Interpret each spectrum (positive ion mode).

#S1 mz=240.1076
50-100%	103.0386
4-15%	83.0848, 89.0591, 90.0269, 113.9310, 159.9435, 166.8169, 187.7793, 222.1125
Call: Tentative composition C8H18NO7+. Confidence 0.73. Retention 111 s.
Assigned peaks: 83.0848 = C6H11+; 89.0591 = C4H9O2+; 103.0386 = C4H7O3+

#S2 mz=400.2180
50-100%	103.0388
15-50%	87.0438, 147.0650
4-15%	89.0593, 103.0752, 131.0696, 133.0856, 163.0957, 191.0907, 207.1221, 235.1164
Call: Tentative composition C16H34NO10+. Confidence 0.68. Retention 286 s.
Assigned peaks: 87.0438 = C4H7O2+; 89.0593 = C4H9O2+; 103.0388 = C4H7O3+; 103.0752 = C5H11O2+; 131.0696 = C6H11O3+; 133.0856 = C6H13O3+; 147.0650 = C6H11O4+; 163.0957 = C7H15O4+; 191.0907 = C8H15O5+; 207.1221 = C9H19O5+; 235.1164 = C10H19O6+

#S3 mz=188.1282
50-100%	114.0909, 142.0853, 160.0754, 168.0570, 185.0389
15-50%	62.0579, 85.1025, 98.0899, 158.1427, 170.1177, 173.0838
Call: C9H18NO3+; most likely C9H17NO3 as [M+H]+. No structure assigned. Retention 333 s.

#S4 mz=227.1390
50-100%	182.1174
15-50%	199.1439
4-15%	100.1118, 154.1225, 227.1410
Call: C11H19N2O3+; most likely C11H18N2O3 as [M+H]+. No structure assigned. Confidence 0.83. Retention 353 s.
Assigned peaks: 100.1118 = C6H14N+; 154.1225 = C9H16NO+ loss of C2H3NO2; 182.1174 = C10H16NO2+ loss of CH3NO; 199.1439 = C10H19N2O2+ loss of CO; 227.1410 = C11H19N2O3+ precursor
Structure candidates for C11H18N2O3 [M+H]+, most likely first: 6,6-diethyl-3,3-dimethyl-1,4-diazepane-2,5,7-trione, CCC1(CC)C(=O)NC(=O)C(C)(C)NC1=O 0.05; Penicillatide A, CC(C)CC(NC=O)C(=O)N1CCCC1=O 0.04; cyclo(L-Leu-L-4-Hyp), CC(C)CC1NC(=O)C2CC(O)CN2C1=O 0.03; pentobarbital, CCCC(C)C1(CC)C(=O)NC(=O)NC1=O 0.03; other 0.85

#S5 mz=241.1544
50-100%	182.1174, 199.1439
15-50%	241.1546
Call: C12H21N2O3+; most likely C12H20N2O3 as [M+H]+. No structure assigned. Confidence 0.85. Retention 366 s.
Assigned peaks: 182.1174 = C10H16NO2+ loss of C2H5NO; 199.1439 = C10H19N2O2+ loss of C2H2O; 241.1546 = C12H21N2O3+ precursor

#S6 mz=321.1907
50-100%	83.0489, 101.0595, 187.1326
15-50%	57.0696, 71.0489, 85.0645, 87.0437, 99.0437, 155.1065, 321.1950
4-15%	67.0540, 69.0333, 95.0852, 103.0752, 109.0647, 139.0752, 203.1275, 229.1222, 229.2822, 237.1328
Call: C15H29O7+; most likely C15H28O7 as [M+H]+. No structure assigned. Confidence 0.86. Retention 383 s.
Assigned peaks: 57.0696 = C4H9+; 67.0540 = C5H7+; 69.0333 = C4H5O+; 71.0489 = C4H7O+; 83.0489 = C5H7O+; 85.0645 = C5H9O+; 87.0437 = C4H7O2+; 95.0852 = C7H11+; 99.0437 = C5H7O2+; 101.0595 = C5H9O2+; 103.0752 = C5H11O2+; 109.0647 = C7H9O+; 139.0752 = C8H11O2+; 155.1065 = C9H15O2+; 187.1326 = C10H19O3+; 203.1275 = C10H19O4+; 237.1328 = C10H21O6+ loss of C5H8O

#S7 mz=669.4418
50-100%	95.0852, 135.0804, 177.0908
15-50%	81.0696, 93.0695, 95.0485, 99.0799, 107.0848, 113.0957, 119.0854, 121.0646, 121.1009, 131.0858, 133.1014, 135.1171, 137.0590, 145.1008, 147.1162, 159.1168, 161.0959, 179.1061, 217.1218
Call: Ranked ion formulas (unconfirmed): C33H65O13+ (100% of fragment height). The first would be C33H64O13 as [M+H]+. If C33H65O13+: peaks explained: 217.1218 C14H17O2+, 179.1061 C11H15O2+, 177.0908 C11H13O2+, 161.0959 C11H13O+, 159.1168 C12H15+, 147.1162 C11H15+, 145.1008 C11H13+, 137.0590 C8H9O2+, 135.1171 C10H15+, 135.0804 C9H11O+, 133.1014 C10H13+, 131.0858 C10H11+, 121.1009 C9H13+, 121.0646 C8H9O+, 119.0854 C9H11+, 113.0957 C7H13O+, 107.0848 C8H11+, 99.0799 C6H11O+, 95.0852 C7H11+, 95.0485 C6H7O+, 93.0695 C7H9+, 81.0696 C6H9+. Retention 405 s.

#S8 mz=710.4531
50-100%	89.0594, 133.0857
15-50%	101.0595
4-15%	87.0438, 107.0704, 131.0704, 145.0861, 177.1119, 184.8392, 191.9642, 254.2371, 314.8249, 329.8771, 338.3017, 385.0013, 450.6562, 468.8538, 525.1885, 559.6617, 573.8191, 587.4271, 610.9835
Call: C31H68NO16+; most likely C31H64O16 as [M+NH4]+. No structure assigned. Likely class: Organooxygen compounds. Confidence 0.81. Retention 425 s.
Assigned peaks: 87.0438 = C4H7O2+; 89.0594 = C4H9O2+; 101.0595 = C5H9O2+; 107.0704 = C4H11O3+; 131.0704 = C6H11O3+; 133.0857 = C6H13O3+; 145.0861 = C7H13O3+; 177.1119 = C8H17O4+
Structure candidates for C31H64O16 [M+NH4]+, most likely first: COCCOCCOCCOCCOCCOCCOCCOCCOCCOCCOCCOCCOCCOCCOCCO 0.15; OCCOCCOCCOCCOCCOCCOCCCOCCOCCOCCOCCOCCOCCOCCOCCO (in silico) 0.03; CC(COCCOCCOCCOCCOCCOCCOCCO)OCCOCCOCCOCCOCCOCCOCCO (in silico) 0.03; OCCOCCOCCOCCOCCOCCOCCOCCCOCCOCCOCCOCCOCCOCCOCCO (in silico) 0.03; other 0.76

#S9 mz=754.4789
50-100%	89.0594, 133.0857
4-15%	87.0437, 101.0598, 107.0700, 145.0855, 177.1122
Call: Tentatively OCCCOCCOCCOCCOCCOCCOCCOCCOCCOCCOCCOCCOCCOCCOCCOCCO or a related isomer (C33H68O17, [M+NH4]+). Confidence 0.51. Retention 442 s.
Assigned peaks: 87.0437 = C4H7O2+; 89.0594 = C4H9O2+; 101.0598 = C5H9O2+; 107.0700 = C4H11O3+; 133.0857 = C6H13O3+; 145.0855 = C7H13O3+; 177.1122 = C8H17O4+
Structure candidates for C33H68O17 [M+NH4]+, most likely first: COCCOCCOCCOCCOCCOCCOCCOCCOCCOCCOCCOCCOCCOCCOCCOCCO 0.30; OCCCOCCOCCOCCOCCOCCOCCOCCOCCOCCOCCOCCOCCOCCOCCOCCO 0.04; other 0.66

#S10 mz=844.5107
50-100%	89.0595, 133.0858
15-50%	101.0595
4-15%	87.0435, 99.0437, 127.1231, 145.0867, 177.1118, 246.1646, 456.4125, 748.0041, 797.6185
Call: Tentative composition C36H78NO20+. Confidence 0.62. Retention 446 s.
Assigned peaks: 87.0435 = C4H7O2+; 89.0595 = C4H9O2+; 99.0437 = C5H7O2+; 101.0595 = C5H9O2+; 133.0858 = C6H13O3+; 177.1118 = C8H17O4+

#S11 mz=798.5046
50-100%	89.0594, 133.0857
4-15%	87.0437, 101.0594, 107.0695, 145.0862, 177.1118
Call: Tentative composition C35H76NO18+. Confidence 0.65. Retention 457 s.
Assigned peaks: 87.0437 = C4H7O2+; 89.0594 = C4H9O2+; 101.0594 = C5H9O2+; 107.0695 = C4H11O3+; 133.0857 = C6H13O3+; 145.0862 = C7H13O3+; 177.1118 = C8H17O4+
Structure candidates for C35H72O18 [M+NH4]+, most likely first: COCCOCCOCCOCCOCCOCCOCCOCCOCCOCCOCCOCCOCCOCCOCCOCCOCCO 0.17; OCCOCCOCCOCCOCCOCCOCCOCCOCCCOCCOCCOCCOCCOCCOCCOCCOCCO (in silico) 0.04; other 0.79

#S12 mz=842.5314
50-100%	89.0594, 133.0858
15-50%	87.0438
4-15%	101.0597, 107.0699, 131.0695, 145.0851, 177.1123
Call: Tentative composition C37H80NO19+. Confidence 0.54. Retention 473 s.
Assigned peaks: 87.0438 = C4H7O2+; 89.0594 = C4H9O2+; 101.0597 = C5H9O2+; 107.0699 = C4H11O3+; 131.0695 = C6H11O3+; 133.0858 = C6H13O3+; 145.0851 = C7H13O3+; 177.1123 = C8H17O4+

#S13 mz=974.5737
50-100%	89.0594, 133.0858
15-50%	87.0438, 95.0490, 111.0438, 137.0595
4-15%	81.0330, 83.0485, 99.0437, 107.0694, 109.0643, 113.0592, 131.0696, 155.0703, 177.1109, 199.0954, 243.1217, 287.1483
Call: Low-mass fragments fit 155.0703 C8H11O3+, 133.0858 C6H13O3+, 111.0438 C6H7O2+, 107.0694 C4H11O3+, 99.0437 C5H7O2+, 95.0490 C6H7O+, 89.0594 C4H9O2+, 87.0438 C4H7O2+. Retention 480 s.

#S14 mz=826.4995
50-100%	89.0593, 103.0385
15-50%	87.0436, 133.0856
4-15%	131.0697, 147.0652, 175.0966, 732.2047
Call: Low-mass fragments fit 147.0652 C6H11O4+, 133.0856 C6H13O3+, 103.0385 C4H7O3+, 89.0593 C4H9O2+, 87.0436 C4H7O2+. Retention 509 s.

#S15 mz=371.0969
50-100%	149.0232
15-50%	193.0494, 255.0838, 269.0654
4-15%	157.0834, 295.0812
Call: C16H19O10+; most likely C16H18O10 as [M+H]+. No structure assigned. Confidence 0.81. Retention 514 s.
Assigned peaks: 149.0232 = C8H5O3+; 193.0494 = C10H9O4+; 269.0654 = C12H13O7+; 295.0812 = C14H15O7+ loss of C2H4O3

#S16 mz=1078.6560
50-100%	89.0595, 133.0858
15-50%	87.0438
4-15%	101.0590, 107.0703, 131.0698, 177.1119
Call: Tentative composition C47H100NO25+. Confidence 0.61. Retention 544 s.
Assigned peaks: 87.0438 = C4H7O2+; 89.0595 = C4H9O2+; 101.0590 = C5H9O2+; 107.0703 = C4H11O3+; 131.0698 = C6H11O3+; 133.0858 = C6H13O3+; 177.1119 = C8H17O4+
Structure candidates for C47H96O25 [M+NH4]+, most likely first: OCCOCCOCCOCCOCCOCCOCCOCCOCCOCCOCCOCCOCCOCCOCCOCCOCCOCCOCCOCCOCCOCCOCC(O)CO (in silico) 0.07; COC(O)COCCOCCOCCOCCOCCOCCOCCOCCOCCOCCOCCOCCOCCOCCOCCOCCOCCOCCOCCOCCOCCOCCO 0.05; other 0.88

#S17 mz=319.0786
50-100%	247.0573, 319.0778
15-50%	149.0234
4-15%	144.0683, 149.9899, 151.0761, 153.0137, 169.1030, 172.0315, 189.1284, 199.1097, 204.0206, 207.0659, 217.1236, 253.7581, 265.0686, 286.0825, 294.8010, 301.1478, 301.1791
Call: Tentative composition C14H16NaO7+. Confidence 0.67. Retention 582 s.
Assigned peaks: 149.0234 = C8H5O3+; 247.0573 = C11H12NaO5+ loss of C3H4O2; 265.0686 = C11H14NaO6+ loss of C3H2O; 319.0778 = C14H16NaO7+ precursor

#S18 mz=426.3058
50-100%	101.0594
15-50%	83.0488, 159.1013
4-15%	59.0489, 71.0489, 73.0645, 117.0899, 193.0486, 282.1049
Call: C20H44NO8+; most likely C20H40O8 as [M+NH4]+. No structure assigned. Confidence 0.72. Retention 582 s.
Assigned peaks: 59.0489 = C3H7O+; 71.0489 = C4H7O+; 73.0645 = C4H9O+; 83.0488 = C5H7O+; 101.0594 = C5H9O2+; 117.0899 = C6H13O2+; 159.1013 = C8H15O3+

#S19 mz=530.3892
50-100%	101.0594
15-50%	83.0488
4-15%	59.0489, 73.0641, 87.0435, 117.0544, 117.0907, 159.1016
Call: C25H56NO10+; most likely C25H52O10 as [M+NH4]+. No structure assigned. Confidence 0.81. Retention 661 s.
Assigned peaks: 59.0489 = C3H7O+; 73.0641 = C4H9O+; 83.0488 = C5H7O+; 87.0435 = C4H7O2+; 101.0594 = C5H9O2+; 117.0544 = C5H9O3+; 117.0907 = C6H13O2+; 159.1016 = C8H15O3+

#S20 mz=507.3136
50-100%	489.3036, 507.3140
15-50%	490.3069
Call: Tentative composition C23H48NaO10+. This ion alone may not settle the call. Confidence 0.70. Retention 681 s.
Assigned peaks: 489.3036 = C23H46NaO9+ loss of H2O; 507.3140 = C23H48NaO10+ precursor

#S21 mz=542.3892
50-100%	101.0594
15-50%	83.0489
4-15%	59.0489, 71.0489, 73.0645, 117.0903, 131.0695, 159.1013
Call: C26H56NO10+; most likely C26H52O10 as [M+NH4]+. No structure assigned. Likely class: Carboxylic acids and derivatives. Confidence 0.80. Retention 755 s.
Assigned peaks: 59.0489 = C3H7O+; 71.0489 = C4H7O+; 73.0645 = C4H9O+; 83.0489 = C5H7O+; 101.0594 = C5H9O2+; 117.0903 = C6H13O2+; 131.0695 = C6H11O3+; 159.1013 = C8H15O3+
Structure candidates for C26H52O10 [M+NH4]+, most likely first: CC(=O)OCC(C)OCC(C)OCC(C)OCC(C)OCC(C)OCC(C)OCC(C)OCC(C)O (in silico) 0.15; CC(=O)OCCCOCCCOCCCOCCCOCCCOCCCOCCCOCCCO 0.09; CC(=O)OC(C)COC(C)COC(C)COC(C)COC(C)COC(C)COC(C)COC(C)CO (in silico) 0.03; other 0.73

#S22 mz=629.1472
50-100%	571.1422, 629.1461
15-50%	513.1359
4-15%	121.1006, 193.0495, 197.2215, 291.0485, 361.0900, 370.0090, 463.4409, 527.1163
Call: C28H30NaO15+; most likely C28H30O15 as [M+Na]+. No structure assigned. Confidence 0.88. Retention 759 s.
Assigned peaks: 121.1006 = C9H13+; 193.0495 = C10H9O4+; 291.0485 = C14H11O7+; 513.1359 = C24H26NaO11+; 629.1461 = C28H30NaO15+ precursor

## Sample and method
Source given for the study: environmental samples
Mass spectrometer: Q Exactive
Preparation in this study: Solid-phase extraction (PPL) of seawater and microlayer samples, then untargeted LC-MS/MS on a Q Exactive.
Material: filter
Setting: seaspray mesocosm
Extract: solid-phase extraction (PPL)
Study: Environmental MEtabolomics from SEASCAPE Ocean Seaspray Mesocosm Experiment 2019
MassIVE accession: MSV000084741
